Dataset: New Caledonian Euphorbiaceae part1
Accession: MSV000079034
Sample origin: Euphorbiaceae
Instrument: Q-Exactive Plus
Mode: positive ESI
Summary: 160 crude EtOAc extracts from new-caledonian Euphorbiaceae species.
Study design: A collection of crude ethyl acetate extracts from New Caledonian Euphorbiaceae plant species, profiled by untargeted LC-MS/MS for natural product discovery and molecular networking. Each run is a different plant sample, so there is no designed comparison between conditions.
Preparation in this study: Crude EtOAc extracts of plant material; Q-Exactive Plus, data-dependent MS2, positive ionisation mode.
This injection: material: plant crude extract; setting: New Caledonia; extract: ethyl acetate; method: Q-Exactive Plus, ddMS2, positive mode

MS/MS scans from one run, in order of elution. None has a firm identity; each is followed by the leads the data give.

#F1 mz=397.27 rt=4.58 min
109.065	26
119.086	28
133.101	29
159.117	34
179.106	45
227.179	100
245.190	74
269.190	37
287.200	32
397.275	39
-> By mass alone: 159.117 C12H15+, 119.086 C9H11+, 109.065 C7H9O+.

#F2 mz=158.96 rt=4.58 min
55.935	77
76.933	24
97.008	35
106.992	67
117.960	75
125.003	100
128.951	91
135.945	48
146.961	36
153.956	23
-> Probably not a sample metabolite as such: calcium adduct ion, CaC4H2NO2Na+. Estimated probability 0.69.

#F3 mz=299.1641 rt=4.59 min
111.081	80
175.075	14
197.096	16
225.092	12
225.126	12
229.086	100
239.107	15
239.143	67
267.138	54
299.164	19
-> By mass alone: 111.081 C7H11O+.

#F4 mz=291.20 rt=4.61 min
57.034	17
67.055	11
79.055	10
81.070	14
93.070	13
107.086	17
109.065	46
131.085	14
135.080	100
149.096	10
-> By mass alone: 81.070 C6H9+, 79.055 C6H7+, 67.055 C5H7+, 57.034 C3H5O+.

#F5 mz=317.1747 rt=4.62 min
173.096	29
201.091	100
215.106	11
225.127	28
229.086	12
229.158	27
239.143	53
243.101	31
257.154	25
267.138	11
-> No annotation.

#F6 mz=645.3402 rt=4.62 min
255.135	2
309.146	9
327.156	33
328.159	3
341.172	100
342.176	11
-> No annotation.

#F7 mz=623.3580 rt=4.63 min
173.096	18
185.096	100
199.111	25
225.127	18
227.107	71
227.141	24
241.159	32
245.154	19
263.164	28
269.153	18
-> Unassigned.

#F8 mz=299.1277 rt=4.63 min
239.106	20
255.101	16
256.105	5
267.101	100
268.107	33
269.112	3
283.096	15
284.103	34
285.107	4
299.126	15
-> Unknown.
